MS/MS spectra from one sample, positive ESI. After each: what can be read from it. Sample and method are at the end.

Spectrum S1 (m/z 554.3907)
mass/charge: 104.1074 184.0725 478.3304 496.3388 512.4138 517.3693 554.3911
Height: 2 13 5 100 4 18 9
Ion formula probably C26H57N3O7P+. This scan alone may not settle the call. (p = 0.71). Retention time: 1.6 min.
Fragment ions: 478.3304 C24H49NO6P+ (loss of C2H8N2O); 496.3388 C24H51NO7P+ (loss of C2H6N2); 554.3911 C26H57N3O7P+ precursor

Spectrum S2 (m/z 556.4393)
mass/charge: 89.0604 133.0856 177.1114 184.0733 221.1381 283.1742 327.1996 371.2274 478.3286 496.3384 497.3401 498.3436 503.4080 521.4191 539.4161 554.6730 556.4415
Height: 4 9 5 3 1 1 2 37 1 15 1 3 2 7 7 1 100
[M+NH4]+ of C28H58O9; a weak lead is Octaethylene glycol monododecyl ether, CCCCCCCCCCCCOCCOCCOCCOCCOCCOCCOCCOCCO or something close to it. Class: Organooxygen compounds. (p = 0.57). Retention time: 1.6 min.
Fragment ions: 89.0604 C4H9O2+; 133.0856 C6H13O3+; 177.1114 C8H17O4+; 327.1996 C14H31O8+; 371.2274 C16H35O9+ (loss of C12H27N); 539.4161 C28H59O9+ (loss of NH3); 556.4415 C28H62NO9+ precursor
Candidates for C28H58O9 [M+NH4]+, with the chance of each: 57% Octaethylene glycol monododecyl ether, CCCCCCCCCCCCOCCOCCOCCOCCOCCOCCOCCOCCO; 3% CCCCCCCCCCC(C)OCCOCCOCCOCCOCCOCCOCCOCCO (in silico); 40% something else

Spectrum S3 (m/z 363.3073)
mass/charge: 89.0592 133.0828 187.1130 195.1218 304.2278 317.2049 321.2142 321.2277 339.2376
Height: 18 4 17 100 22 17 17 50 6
Composition C20H43O5+; not identified further. This scan alone may not settle the call. Retention time: 1.8 min.

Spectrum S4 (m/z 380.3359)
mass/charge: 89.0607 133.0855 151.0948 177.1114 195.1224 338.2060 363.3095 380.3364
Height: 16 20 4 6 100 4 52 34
Likely 3,6,9,12-Tetraoxatetracosan-1-ol, CCCCCCCCCCCCOCCOCCOCCOCCO or a close isomer (C20H42O5, [M+NH4]+). Class: Organooxygen compounds. (p = 0.79). Retention time: 1.8 min.
Fragment ions: 195.1224 C8H19O5+ (loss of C12H27N); 363.3095 C20H43O5+ (loss of NH3); 380.3364 C20H46NO5+ precursor
Candidates for C20H42O5 [M+NH4]+, with the chance of each: 79% 3,6,9,12-Tetraoxatetracosan-1-ol, CCCCCCCCCCCCOCCOCCOCCOCCO; 4% 2-[2-[2-[2-(3-methylundecoxy)ethoxy]ethoxy]ethoxy]ethanol, CCCCCCCCC(C)CCOCCOCCOCCOCCO; 17% something else

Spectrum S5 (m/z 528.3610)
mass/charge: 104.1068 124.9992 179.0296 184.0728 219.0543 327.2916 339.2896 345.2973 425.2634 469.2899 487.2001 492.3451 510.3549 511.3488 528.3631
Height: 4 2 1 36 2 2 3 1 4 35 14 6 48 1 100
Neutral losses: C3H9N to 469.2899. By mass alone: 104.1068 C5H14NO+. Retention time: 1.9 min.

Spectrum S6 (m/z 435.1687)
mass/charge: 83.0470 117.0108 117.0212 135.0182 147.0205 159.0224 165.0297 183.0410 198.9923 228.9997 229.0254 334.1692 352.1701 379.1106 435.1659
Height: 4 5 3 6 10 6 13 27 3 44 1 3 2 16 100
Ion formula probably C24H29NaO4P+. May be an in-source fragment. Retention time: 2.0 min.

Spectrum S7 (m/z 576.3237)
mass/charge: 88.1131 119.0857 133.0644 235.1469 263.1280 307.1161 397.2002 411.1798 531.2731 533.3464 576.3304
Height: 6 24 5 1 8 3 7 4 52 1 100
By mass alone: 119.0857 C9H11+, 88.1131 C5H14N+. Retention time: 2.1 min.

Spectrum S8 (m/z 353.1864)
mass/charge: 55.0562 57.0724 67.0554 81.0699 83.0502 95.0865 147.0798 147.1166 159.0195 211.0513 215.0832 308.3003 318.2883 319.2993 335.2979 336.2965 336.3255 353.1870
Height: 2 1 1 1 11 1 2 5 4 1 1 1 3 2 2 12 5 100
By mass alone: 147.1166 C11H15+, 95.0865 C7H11+, 81.0699 C6H9+. Retention time: 2.1 min.

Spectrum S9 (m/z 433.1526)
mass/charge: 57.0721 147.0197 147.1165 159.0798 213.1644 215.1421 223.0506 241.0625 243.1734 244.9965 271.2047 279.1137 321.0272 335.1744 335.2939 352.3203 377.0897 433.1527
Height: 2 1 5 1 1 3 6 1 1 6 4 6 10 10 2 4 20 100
Tentative formulas, best first: C20H25N4O5S+ (88% of fragment height). Neutral losses: C4H8 to 377.0897. By mass alone: 147.1165 C11H15+. Retention time: 2.1 min.

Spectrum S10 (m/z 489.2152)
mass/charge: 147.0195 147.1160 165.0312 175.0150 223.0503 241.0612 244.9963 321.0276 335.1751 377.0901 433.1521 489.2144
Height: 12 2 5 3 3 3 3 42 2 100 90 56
Ion formula probably C23H39O7P2+. This ion alone may not settle the call. (p = 0.80). Retention time: 2.1 min.
Fragment ions: 147.0195 C5H8O3P+; 165.0312 C5H10O4P+; 321.0276 C11H15O7P2+ (loss of C12H24); 377.0901 C15H23O7P2+ (loss of C8H16); 433.1521 C19H31O7P2+ (loss of C4H8); 489.2144 C23H39O7P2+ precursor

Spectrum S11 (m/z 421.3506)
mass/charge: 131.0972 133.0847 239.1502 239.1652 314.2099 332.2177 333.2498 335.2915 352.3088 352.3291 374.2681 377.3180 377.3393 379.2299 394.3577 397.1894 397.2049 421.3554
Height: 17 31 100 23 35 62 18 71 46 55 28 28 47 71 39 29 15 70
Ion formula probably C23H49O6+. This scan alone may not settle the call. Retention time: 2.1 min.

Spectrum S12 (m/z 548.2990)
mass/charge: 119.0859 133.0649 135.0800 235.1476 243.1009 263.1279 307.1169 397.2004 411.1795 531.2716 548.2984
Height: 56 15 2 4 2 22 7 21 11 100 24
Likely formula C33H38O6 ([M+NH4]+, ion C33H42NO6+). (p = 0.90). Retention time: 2.2 min.
Fragment ions: 119.0859 C9H11+; 133.0649 C9H9O+; 263.1279 C15H19O4+; 307.1169 C16H19O6+; 397.2004 C24H29O5+ (loss of C9H13NO); 411.1795 C24H27O6+ (loss of C9H15N); 531.2716 C33H39O6+ (loss of NH3); 548.2984 C33H42NO6+ precursor

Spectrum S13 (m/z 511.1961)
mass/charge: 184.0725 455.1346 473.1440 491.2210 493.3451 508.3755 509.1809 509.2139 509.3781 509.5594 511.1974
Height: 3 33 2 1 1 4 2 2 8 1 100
Likely formula C23H38O7P2 ([M+Na]+, ion C23H38NaO7P2+). This ion alone may not settle the call. (p = 0.74). Retention time: 2.2 min.
Fragment ions: 455.1346 C19H30NaO7P2+ (loss of C4H8); 511.1974 C23H38NaO7P2+ precursor

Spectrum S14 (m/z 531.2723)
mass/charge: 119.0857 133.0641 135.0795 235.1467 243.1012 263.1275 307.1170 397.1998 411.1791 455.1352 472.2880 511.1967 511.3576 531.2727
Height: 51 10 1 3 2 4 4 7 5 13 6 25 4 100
Ion formula probably C33H39O6+. This ion alone may not settle the call. (p = 0.86). Retention time: 2.2 min.
Fragment ions: 119.0857 C9H11+; 133.0641 C9H9O+; 235.1467 C18H19+; 263.1275 C15H19O4+; 307.1170 C16H19O6+; 397.1998 C24H29O5+ (loss of C9H10O); 411.1791 C24H27O6+ (loss of C9H12); 531.2727 C33H39O6+ precursor

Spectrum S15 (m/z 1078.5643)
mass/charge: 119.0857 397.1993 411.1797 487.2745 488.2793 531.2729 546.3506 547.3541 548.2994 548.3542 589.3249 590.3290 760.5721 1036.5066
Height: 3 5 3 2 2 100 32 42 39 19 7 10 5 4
Ion formula probably C66H80NO12+. This ion alone may not settle the call. Some main peaks are unassigned, so the spectrum may be mixed. Retention time: 2.2 min.

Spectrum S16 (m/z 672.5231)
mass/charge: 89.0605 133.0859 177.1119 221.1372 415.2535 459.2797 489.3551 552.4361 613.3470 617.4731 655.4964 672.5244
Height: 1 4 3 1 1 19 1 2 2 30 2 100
Likely formula C34H70O11 ([M+NH4]+, ion C34H74NO11+). Retention time: 2.3 min.

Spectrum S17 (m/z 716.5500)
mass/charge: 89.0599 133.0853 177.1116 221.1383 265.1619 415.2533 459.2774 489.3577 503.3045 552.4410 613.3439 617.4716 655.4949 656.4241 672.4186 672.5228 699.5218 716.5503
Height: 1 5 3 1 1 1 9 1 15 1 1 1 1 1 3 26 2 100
Ion formula probably C36H78NO12+. (p = 0.61). Retention time: 2.3 min.
Fragment ions: 89.0599 C4H9O2+; 133.0853 C6H13O3+; 177.1116 C8H17O4+; 221.1383 C10H21O5+; 459.2774 C20H43O11+; 503.3045 C22H47O12+; 699.5218 C36H75O12+ (loss of NH3); 716.5503 C36H78NO12+ precursor

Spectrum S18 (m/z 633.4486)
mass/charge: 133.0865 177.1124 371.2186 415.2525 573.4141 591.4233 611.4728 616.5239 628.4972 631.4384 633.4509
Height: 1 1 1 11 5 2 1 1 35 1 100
Ion formula probably C32H66NaO10+. This ion alone may not settle the call. Retention time: 2.3 min.

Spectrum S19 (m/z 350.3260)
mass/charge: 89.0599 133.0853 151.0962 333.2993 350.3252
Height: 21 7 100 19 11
[M+NH4]+ of C19H40O4; a weak lead is 2-[2-(2-tridecoxyethoxy)ethoxy]ethanol, CCCCCCCCCCCCCOCCOCCOCCO or something close to it. Class: Organooxygen compounds. (p = 0.51). Retention time: 2.3 min.
Fragment ions: 151.0962 C6H15O4+ (loss of C13H29N); 333.2993 C19H41O4+ (loss of NH3); 350.3252 C19H44NO4+ precursor
Candidates for C19H40O4 [M+NH4]+, with the chance of each: 51% 2-[2-(2-tridecoxyethoxy)ethoxy]ethanol, CCCCCCCCCCCCCOCCOCCOCCO; 49% something else

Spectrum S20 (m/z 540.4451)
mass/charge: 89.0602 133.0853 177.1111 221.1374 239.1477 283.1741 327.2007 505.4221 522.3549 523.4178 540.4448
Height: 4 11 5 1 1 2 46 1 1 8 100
Likely formula C28H58O8 ([M+NH4]+, ion C28H62NO8+). (p = 0.87). Retention time: 2.4 min.
Fragment ions: 327.2007 C14H31O8+; 523.4178 C28H59O8+ (loss of NH3); 540.4448 C28H62NO8+ precursor
Candidates for C28H58O8 [M+NH4]+, with the chance of each: 26% CCCCCCCCCCCCCCOCCOCCOCCOCCOCCOCCOCCO; 6% CCCCCCCCCCCCC(C)OCCOCCOCCOCCOCCOCCOCCO (in silico); 68% something else

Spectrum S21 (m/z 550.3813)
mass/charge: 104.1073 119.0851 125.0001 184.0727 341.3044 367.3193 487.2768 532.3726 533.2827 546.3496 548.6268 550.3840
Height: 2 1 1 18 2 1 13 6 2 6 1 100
Tentatively the lipid LPC 20:1 (C28H56NO7P, [M+H]+). (p = 0.52). Retention time: 2.5 min.
Fragment ions: 104.1073 C5H14NO+; 125.0001 C2H6O4P+; 184.0727 C5H15NO4P+; 341.3044 C21H41O3+; 532.3726 C28H55NO6P+ (loss of H2O); 550.3840 C28H57NO7P+ precursor

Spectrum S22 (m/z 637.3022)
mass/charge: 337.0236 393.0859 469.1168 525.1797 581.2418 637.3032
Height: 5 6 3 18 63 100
Ion formula probably C33H51O8P2+. This ion alone may not settle the call. (p = 0.69). Retention time: 2.6 min.
Fragment ions: 393.0859 C15H23O8P2+; 469.1168 C21H27O8P2+ (loss of C12H24); 525.1797 C25H35O8P2+ (loss of C8H16); 581.2418 C29H43O8P2+ (loss of C4H8); 637.3032 C33H51O8P2+ precursor

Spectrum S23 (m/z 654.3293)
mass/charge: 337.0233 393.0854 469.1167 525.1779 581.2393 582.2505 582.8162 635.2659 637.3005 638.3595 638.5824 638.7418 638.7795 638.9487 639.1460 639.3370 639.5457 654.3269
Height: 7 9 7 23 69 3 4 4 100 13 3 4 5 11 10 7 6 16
Ion formula probably C33H54NO8P2+. This spectrum alone may not be enough to confirm it. Retention time: 2.6 min.

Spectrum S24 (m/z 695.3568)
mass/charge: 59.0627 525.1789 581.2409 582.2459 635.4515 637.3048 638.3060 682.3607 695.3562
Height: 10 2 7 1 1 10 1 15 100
Ion formula probably C35H57N2O8P2+. This ion alone may not settle the call. Retention time: 2.7 min.

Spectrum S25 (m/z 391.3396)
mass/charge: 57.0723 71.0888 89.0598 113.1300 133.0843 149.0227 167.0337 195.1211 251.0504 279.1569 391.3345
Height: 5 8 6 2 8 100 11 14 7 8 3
Composition C22H47O5+; not identified further. This scan alone may not settle the call. Retention time: 2.7 min.

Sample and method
This injection: run type: pooled QC
Study: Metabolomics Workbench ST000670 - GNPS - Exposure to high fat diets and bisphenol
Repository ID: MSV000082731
